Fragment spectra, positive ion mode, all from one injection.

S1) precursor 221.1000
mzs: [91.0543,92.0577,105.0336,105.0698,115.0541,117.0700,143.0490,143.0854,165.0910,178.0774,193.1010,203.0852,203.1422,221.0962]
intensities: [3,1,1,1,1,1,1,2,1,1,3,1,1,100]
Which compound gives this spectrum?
By mass alone: 143.0854 C11H11+, 117.0700 C9H9+, 115.0541 C9H7+, 105.0698 C8H9+, 91.0543 C7H7+. Possible markers: 91.0543 (benzyl or tropylium). RT = 1082 s

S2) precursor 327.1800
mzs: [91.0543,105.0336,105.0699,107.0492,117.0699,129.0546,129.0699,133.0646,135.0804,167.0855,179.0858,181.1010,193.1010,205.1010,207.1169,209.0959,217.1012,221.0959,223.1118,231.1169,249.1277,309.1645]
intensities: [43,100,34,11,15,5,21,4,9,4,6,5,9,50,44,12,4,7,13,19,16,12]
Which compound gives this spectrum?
By mass alone: 117.0699 C9H9+, 105.0699 C8H9+, 91.0543 C7H7+. Possible markers: 91.0543 (benzyl or tropylium). Formula candidates: C17H27O6+, score 0.21. RT = 1037 s

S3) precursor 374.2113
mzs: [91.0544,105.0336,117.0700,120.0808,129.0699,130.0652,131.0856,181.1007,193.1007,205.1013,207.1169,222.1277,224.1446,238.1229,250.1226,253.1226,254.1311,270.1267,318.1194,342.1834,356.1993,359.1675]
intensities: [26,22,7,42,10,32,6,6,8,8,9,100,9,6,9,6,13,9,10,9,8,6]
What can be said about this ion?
Tentative composition C25H28NO2+. (p = 0.51). RT = 947 s.
Peaks: 91.0544 C7H7+; 105.0336 C7H5O+; 117.0700 C9H9+; 120.0808 C8H10N+; 129.0699 C10H9+; 130.0652 C9H8N+; 131.0856 C10H11+; 181.1007 C14H13+ (loss of C11H15NO2); 193.1007 C15H13+ (loss of C10H15NO2); 205.1013 C16H13+ (loss of C9H15NO2); 207.1169 C16H15+ (loss of C9H13NO2); 222.1277 C16H16N+ (loss of C9H12O2); 224.1446 C16H18N+ (loss of C9H10O2); 238.1229 C16H16NO+ (loss of C9H12O); 250.1226 C17H16NO+ (loss of C8H12O); 253.1226 C17H17O2+ (loss of C8H11N); 254.1311 C17H18O2+•; 270.1267 C20H16N+ (loss of C5H12O2); 342.1834 C24H24NO+ (loss of CH4O); 356.1993 C25H26NO+ (loss of H2O)

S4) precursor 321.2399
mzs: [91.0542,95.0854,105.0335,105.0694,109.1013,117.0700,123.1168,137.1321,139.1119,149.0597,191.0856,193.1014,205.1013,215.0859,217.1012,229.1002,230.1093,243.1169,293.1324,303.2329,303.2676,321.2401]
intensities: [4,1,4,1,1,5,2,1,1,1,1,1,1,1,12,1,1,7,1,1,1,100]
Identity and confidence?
Tentative composition C18H34NaO3+. The call may need more than this one scan. RT = 942 s

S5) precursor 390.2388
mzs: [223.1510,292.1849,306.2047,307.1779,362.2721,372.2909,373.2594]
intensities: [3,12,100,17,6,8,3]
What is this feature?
C21H32N3O4+; most likely C21H31N3O4 as [M+H]+. No structure assigned. This scan alone may not settle the call. (p = 0.71). RT = 981 s.
Peaks: 306.2047 C18H28NO3+ (loss of C3H4N2O); 307.1779 C17H25NO4+•

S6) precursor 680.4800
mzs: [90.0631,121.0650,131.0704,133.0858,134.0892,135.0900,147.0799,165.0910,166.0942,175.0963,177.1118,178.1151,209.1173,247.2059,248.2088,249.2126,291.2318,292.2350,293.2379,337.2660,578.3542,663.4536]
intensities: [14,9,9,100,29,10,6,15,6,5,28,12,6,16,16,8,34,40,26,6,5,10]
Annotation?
Mass differences fit NH3 to 663.4536. By mass alone: 131.0704 C6H11O3+, 121.0650 C8H9O+. RT = 1044 s

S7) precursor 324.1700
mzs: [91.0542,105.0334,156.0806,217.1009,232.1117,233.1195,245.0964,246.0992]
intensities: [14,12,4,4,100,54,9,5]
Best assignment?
Formula candidates: C19H22N3O2+, score 0.82. If right, neutral C19H21N3O2, [M+H]+. Assuming C19H22N3O2+: fragment formulas: 245.0964 C18H13O+, 232.1117 C17H14N+, 217.1009 C17H13+, 105.0334 C7H5O+, 91.0542 C7H7+. RT = 1065 s

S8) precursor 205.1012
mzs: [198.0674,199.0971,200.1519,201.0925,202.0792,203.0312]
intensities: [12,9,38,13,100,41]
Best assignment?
The ion is C16H13+. This ion alone may not settle the call. RT = 1026 s

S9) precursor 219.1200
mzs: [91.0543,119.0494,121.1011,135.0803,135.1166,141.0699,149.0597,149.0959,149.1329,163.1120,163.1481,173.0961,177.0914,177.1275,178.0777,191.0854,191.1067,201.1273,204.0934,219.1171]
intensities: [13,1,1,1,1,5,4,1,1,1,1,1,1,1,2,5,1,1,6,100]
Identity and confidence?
By mass alone: 135.1166 C10H15+, 121.1011 C9H13+, 91.0543 C7H7+. Possible markers: 91.0543 (benzyl or tropylium). RT = 971 s

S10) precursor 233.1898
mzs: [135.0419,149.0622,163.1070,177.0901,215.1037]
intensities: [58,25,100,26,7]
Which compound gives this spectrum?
The ion is C16H25O+. This scan alone may not settle the call. Much of the strong signal is not assigned to this ion. RT = 976 s

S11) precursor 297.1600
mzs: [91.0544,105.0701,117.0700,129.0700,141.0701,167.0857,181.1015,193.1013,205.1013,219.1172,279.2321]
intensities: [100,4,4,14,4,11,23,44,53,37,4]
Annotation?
By mass alone: 129.0700 C10H9+, 91.0544 C7H7+. Possible markers: 91.0544 (benzyl or tropylium). RT = 990 s

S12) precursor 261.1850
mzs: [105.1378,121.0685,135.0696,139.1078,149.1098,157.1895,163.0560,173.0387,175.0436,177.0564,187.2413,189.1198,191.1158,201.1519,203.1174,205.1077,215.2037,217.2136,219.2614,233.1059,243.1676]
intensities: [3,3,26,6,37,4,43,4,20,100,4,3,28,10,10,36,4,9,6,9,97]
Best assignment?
Tentative composition C17H25O2+. This scan alone may not settle the call. Much of the strong signal is not assigned to this ion. RT = 1075 s

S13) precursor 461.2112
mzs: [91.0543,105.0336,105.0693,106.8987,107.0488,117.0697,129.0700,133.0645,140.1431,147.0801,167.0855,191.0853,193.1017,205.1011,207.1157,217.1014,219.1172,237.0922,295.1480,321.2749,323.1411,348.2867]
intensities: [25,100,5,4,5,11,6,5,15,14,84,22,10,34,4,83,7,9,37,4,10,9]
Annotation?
By mass alone: 140.1431 C9H18N+, 129.0700 C10H9+, 117.0697 C9H9+, 105.0693 C8H9+, 91.0543 C7H7+. Possible markers: 91.0543 (benzyl or tropylium). RT = 969 s

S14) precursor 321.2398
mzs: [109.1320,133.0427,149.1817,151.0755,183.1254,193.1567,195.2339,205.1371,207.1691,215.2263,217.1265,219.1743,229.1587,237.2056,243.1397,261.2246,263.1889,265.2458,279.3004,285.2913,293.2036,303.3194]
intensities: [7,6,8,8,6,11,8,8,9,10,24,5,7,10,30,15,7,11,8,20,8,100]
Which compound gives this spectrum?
Tentative composition C18H34NaO3+. This ion alone may not settle the call. RT = 1069 s

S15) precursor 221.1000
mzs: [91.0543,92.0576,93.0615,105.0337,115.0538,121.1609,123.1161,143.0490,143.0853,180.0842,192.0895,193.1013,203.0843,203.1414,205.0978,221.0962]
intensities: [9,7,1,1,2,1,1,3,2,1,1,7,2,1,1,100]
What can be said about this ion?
Mass differences fit C5H7NO3 to 92.0576. By mass alone: 143.0853 C11H11+, 123.1161 C9H15+, 115.0538 C9H7+, 91.0543 C7H7+. Possible markers: 91.0543 (benzyl or tropylium). RT = 1019 s

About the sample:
Organism or sample type: Homo sapiens
Mass spectrometer: LTQ Orbitrap Velos
Time: 12 h
Treatment: icMERS-CoV infection
Method: lipidomics, positive mode, LC-MS/MS, LTQ Orbitrap Velos
Material: primary human airway epithelial cells
Extract: MPLEx chloroform/methanol, lipid phase
Study: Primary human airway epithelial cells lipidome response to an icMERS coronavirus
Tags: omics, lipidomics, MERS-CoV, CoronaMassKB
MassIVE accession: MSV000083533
